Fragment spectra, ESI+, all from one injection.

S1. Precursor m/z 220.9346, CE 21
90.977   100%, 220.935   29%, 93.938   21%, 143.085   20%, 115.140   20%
Reads as inorganic or metal-containing ion. Elutes at 25.6 min.

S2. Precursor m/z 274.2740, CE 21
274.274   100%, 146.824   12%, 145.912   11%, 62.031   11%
Best ion formula, uncertain: C16H36NO2+. Elutes at 25.7 min.

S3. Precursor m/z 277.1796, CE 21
277.180   100% C17H25O3+ precursor, 235.169   8% C15H23O2+ (loss of C2H2O), 221.117   8% C13H17O3+ (loss of C4H8), 54.031   5%
Best ion formula, uncertain: C17H25O3+. Elutes at 25.7 min.

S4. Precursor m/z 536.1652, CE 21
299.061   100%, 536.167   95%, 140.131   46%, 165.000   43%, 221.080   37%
Reads as siloxane background ion. This scan alone may not settle the call. Elutes at 25.7 min.

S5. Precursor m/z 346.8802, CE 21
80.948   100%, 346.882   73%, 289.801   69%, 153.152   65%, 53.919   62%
Reads as inorganic or metal-containing ion. Elutes at 25.7 min.

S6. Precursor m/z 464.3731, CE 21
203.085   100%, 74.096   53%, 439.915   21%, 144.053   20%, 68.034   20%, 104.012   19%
Best ion formula, uncertain: C28H50NO4+. This scan alone may not settle the call. Elutes at 25.7 min.

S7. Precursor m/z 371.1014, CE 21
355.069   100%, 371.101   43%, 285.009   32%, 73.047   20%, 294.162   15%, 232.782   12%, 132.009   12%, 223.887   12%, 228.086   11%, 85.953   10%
Reads as siloxane background ion. This scan alone may not settle the call. Elutes at 25.7 min.

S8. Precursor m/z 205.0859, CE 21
149.024   100% C8H5O3+ (loss of C4H8), 57.070   26% C4H9+, 146.847   24%, 89.075   24%, 167.206   23%, 140.866   22%
Ion formula C12H13O3+; adduct and structure open. Elutes at 25.7 min.
Ranked candidates for C12H14O4 [M+H-H2O]+: 30% Monobutyl phthalate, CCCCOC(=O)c1ccccc1C(=O)O; 9% Diethyl phthalate, CCOC(=O)c1ccccc1C(=O)OCC; 61% none of these

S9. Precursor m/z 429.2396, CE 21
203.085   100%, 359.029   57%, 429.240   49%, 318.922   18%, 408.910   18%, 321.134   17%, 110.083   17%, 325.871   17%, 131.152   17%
Reads as siloxane background ion. This scan alone may not settle the call. Elutes at 25.7 min.

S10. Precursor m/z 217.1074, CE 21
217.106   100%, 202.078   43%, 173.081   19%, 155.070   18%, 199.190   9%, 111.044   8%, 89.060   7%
Best ion formula, uncertain: C10H17O5+. This scan alone may not settle the call. Elutes at 25.7 min.

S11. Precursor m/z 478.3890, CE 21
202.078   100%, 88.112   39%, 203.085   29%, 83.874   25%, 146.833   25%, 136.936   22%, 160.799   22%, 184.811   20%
Best ion formula, uncertain: C29H52NO4+. This scan alone may not settle the call. Elutes at 25.7 min.

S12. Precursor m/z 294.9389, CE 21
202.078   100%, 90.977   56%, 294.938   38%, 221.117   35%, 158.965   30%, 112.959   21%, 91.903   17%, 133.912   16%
Reads as salt cluster ion (C4O4F6Na3+). The spectrum may be mixed. Elutes at 25.7 min.

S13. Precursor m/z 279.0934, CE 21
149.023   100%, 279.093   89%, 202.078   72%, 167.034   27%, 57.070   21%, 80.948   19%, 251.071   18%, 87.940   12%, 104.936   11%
Best ion formula, uncertain: C18H16OP+. This spectrum alone may not be enough to confirm it. The spectrum may be mixed. Elutes at 25.7 min.

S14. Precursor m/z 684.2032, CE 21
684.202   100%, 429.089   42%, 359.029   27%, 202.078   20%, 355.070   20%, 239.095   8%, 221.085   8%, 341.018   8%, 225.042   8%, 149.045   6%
Reads as siloxane background ion. Elutes at 25.7 min.

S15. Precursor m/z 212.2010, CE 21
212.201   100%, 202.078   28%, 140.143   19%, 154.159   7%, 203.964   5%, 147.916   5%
Best ion formula, uncertain: C13H26NO+. This scan alone may not settle the call. Elutes at 25.7 min.

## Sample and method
Sample origin: Homo sapiens; human cytomegalovirus
MS platform: Thermo Orbitrap Exploris 240
Time: 72 hours post infection
Strain: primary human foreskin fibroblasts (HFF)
Material: cultured primary fibroblast cells
Treatment: HCMV infection with vehicle (water)
Method: positive mode, reversed phase C18
Sample: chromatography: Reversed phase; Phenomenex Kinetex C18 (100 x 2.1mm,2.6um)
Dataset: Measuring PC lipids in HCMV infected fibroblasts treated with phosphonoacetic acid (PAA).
